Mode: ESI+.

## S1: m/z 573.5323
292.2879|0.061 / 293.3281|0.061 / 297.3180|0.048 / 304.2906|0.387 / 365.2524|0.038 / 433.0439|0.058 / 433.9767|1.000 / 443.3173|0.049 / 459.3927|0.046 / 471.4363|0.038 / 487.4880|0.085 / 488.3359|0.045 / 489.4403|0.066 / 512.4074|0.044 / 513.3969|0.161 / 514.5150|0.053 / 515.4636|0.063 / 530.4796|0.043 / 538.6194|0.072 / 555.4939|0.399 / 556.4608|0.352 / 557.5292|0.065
Ion formula probably C35H70N2NaO2+. Another ion of the same compound would help confirm this. Much of the strong signal is not assigned to this ion. Elutes at 1506 s.

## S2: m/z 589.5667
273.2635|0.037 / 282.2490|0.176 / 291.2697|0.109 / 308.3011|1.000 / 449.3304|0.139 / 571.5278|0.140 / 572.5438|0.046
Ion formula probably C38H73N2O2+. Much of the strong signal is not assigned to this ion. Elutes at 1543 s.

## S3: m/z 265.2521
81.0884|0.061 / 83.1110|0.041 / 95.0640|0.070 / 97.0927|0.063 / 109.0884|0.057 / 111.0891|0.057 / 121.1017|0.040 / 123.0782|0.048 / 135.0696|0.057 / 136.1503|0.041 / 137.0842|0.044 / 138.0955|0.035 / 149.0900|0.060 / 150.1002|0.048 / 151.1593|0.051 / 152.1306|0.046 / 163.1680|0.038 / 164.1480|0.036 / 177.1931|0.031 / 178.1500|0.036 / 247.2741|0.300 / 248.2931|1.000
Composition C18H33O+; not identified further. A better scan would help confirm this. Elutes at 1515 s.

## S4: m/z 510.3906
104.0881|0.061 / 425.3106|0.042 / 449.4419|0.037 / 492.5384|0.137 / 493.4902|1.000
Ion formula probably C26H57NO6P+. Elutes at 1559 s.

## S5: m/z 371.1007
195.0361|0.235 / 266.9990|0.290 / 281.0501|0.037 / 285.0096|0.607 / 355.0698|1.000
Likely siloxane background ion. Confidence 0.95. Elutes at 1515 s.

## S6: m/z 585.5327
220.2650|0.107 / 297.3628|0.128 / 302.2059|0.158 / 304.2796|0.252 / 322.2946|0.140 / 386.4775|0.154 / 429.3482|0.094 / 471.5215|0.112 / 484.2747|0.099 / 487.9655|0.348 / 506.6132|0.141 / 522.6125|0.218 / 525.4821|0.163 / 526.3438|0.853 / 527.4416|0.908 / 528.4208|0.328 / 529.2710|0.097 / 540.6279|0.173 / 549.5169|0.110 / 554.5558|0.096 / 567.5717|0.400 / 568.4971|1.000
Composition C36H70N2NaO2+; not identified further. Another ion of the same compound would help confirm this. Much of the strong signal is not assigned to this ion. Elutes at 1455 s.

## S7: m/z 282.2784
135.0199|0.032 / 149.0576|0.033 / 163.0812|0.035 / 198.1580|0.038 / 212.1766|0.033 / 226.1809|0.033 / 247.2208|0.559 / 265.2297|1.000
Ion formula probably C18H36NO+. Much of the strong signal is not assigned to this ion. Elutes at 1514 s.

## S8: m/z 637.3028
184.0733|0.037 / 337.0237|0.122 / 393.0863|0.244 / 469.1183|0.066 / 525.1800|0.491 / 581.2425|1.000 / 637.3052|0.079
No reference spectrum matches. Tentative formulas, best first: C27H50NaO15+ (score 0.18, explains 96%). Losses from the precursor: C4H8 to 581.2425. Elutes at 1472 s.

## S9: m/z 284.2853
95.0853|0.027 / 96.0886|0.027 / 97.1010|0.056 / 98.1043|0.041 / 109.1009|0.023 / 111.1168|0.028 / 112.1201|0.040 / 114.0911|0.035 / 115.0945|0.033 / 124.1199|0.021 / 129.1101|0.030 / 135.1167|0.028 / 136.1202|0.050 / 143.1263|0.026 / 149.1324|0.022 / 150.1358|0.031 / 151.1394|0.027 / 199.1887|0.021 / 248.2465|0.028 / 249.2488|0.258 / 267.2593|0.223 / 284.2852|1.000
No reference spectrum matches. No confident formula. Losses from the precursor: NH3 to 267.2593, H2O + NH3 to 249.2488. Elutes at 1454 s.

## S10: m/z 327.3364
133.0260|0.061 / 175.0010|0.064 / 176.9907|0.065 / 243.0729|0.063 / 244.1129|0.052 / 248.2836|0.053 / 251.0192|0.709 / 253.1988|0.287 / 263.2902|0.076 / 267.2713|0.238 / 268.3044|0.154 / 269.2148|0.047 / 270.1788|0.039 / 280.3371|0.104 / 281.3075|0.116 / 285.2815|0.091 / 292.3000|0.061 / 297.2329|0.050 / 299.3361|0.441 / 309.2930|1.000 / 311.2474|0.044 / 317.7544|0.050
Composition C20H43N2O+; not identified further. A better scan would help confirm this. Elutes at 1515 s.

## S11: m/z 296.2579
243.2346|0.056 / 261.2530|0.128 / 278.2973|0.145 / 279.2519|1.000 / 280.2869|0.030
Composition C18H34NO2+; not identified further. A better scan would help confirm this. Much of the strong signal is not assigned to this ion. Elutes at 1512 s.

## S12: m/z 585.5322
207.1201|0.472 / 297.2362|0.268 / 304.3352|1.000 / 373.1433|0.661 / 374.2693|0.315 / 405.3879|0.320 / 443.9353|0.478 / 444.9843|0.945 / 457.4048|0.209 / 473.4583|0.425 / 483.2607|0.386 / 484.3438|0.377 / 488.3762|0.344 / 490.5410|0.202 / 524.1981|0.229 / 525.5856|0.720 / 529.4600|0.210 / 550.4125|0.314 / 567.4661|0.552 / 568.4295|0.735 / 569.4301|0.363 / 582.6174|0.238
Composition C36H70N2NaO2+; not identified further. Another ion of the same compound would help confirm this. Much of the strong signal is not assigned to this ion. Elutes at 1518 s.

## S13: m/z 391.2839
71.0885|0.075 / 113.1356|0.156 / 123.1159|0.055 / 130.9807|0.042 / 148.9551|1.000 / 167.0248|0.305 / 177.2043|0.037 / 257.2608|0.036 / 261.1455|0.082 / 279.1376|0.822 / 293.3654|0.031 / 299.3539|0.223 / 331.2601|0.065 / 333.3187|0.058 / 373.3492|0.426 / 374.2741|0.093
Ion formula probably C24H39O4+. Much of the strong signal is not assigned to this ion. Elutes at 1558 s.

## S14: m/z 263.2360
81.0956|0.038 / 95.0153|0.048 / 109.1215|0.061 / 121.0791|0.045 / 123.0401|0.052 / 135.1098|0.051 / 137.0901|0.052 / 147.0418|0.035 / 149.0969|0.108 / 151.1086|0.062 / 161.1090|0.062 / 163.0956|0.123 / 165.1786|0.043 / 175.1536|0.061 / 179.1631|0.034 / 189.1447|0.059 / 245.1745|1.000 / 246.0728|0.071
Composition C18H31O+; not identified further. A better scan would help confirm this. Much of the strong signal is not assigned to this ion. Elutes at 1553 s.

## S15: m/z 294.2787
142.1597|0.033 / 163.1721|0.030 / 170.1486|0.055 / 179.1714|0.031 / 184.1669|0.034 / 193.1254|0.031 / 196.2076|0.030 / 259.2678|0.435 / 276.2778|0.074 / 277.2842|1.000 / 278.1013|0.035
Ion formula probably C19H36NO+. A better scan would help confirm this. Much of the strong signal is not assigned to this ion. Elutes at 1432 s.

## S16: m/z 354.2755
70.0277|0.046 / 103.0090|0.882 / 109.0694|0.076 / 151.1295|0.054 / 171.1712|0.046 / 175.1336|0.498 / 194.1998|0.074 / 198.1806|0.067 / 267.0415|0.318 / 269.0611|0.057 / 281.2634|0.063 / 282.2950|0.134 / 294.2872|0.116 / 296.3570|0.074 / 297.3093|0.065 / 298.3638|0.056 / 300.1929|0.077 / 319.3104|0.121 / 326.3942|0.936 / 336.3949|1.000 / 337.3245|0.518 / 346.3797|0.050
Composition C22H37NNaO+; not identified further. Another ion of the same compound would help confirm this. Elutes at 1550 s.

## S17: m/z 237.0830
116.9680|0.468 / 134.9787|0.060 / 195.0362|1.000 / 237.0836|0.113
Reads as calcium adduct ion (CaC8H21O3S+). Confidence 0.93. Elutes at 1543 s.

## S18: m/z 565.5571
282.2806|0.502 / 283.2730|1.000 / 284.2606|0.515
Ion formula probably C36H71N2O2+. The selected precursor is its M+2 isotope peak. Elutes at 1456 s.

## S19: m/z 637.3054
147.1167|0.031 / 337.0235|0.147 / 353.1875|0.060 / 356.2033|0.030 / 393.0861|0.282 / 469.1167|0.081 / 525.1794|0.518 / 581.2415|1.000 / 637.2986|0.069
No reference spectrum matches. Tentative formulas, best first: C33H51O8P2+ (score 0.14, explains 100%). Elutes at 1536 s.

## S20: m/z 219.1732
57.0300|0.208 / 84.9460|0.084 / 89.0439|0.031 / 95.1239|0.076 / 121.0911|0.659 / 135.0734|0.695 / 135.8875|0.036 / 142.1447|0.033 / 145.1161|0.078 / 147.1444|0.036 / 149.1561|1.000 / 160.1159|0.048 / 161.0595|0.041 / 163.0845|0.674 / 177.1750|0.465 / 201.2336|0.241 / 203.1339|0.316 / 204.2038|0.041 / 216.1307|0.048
Ion formula probably C15H23O+. A better scan would help confirm this. Much of the strong signal is not assigned to this ion. Elutes at 1536 s.

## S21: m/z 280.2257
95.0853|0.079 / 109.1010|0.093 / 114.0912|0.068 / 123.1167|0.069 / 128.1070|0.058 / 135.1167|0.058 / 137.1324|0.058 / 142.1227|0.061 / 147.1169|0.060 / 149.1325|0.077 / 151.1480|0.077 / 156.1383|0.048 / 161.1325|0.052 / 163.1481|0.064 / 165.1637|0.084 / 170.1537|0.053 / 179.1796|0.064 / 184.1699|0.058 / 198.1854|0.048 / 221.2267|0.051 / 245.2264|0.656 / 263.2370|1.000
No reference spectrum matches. No confident formula. By mass alone: 165.1637 C12H21+, 163.1481 C12H19+, 161.1325 C12H17+, 151.1480 C11H19+, 149.1325 C11H17+, 147.1169 C11H15+, 142.1227 C8H16NO+, 137.1324 C10H17+, 135.1167 C10H15+, 128.1070 C7H14NO+, 123.1167 C9H15+, 114.0912 C6H12NO+, 109.1010 C8H13+, 95.0853 C7H11+. Elutes at 1468 s.

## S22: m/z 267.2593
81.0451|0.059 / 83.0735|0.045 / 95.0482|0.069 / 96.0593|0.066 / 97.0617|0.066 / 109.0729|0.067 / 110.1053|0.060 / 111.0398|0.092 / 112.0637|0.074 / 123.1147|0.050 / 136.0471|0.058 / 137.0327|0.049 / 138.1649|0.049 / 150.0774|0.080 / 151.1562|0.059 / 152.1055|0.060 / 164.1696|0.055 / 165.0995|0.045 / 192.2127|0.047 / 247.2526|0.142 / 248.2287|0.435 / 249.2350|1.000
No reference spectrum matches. No confident formula. Losses from the precursor: HF to 247.2526. Elutes at 1470 s.

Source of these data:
Source: Homo sapiens
Acquired on: LTQ Orbitrap Velos
Study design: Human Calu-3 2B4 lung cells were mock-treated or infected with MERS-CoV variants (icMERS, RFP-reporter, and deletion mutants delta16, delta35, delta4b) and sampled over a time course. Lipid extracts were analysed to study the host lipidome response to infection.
Run details: material: Calu-3 2B4 cells; time: 7 hours; treatment: icMERS-CoV infection; method: lipidomics, positive mode
Title: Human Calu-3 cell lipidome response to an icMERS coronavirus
